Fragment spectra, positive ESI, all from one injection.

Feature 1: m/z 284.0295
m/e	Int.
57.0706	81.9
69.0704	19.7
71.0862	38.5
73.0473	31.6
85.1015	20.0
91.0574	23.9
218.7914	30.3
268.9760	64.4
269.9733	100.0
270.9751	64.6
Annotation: Small ions: 69.0704 C5H9+. Formula: undetermined. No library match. RT 871 s.

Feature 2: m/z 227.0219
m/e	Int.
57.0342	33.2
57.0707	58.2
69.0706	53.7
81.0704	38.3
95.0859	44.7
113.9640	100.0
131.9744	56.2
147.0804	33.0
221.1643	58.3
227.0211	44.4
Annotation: Formula: undetermined. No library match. RT 870 s.

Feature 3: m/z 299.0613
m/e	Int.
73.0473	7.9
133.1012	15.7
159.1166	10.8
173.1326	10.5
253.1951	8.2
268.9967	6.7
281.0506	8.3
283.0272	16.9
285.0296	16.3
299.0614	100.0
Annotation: Reads as metal adduct ion. This scan alone may not settle the call. RT 870 s.

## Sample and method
Source given for the study: environmental samples
Mass spectrometer: Q Exactive HF
Preparation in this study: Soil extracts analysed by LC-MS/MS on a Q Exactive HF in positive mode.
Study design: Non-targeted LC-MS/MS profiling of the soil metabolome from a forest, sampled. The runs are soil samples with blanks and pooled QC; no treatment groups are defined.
Method: positive mode LC-MS/MS, Q Exactive HF
Material: forest soil
Setting: forest
Project: Tuebingen Forest Soil Meta-Metabolome
Keywords: Soil, Meta-Metabolome
Accession: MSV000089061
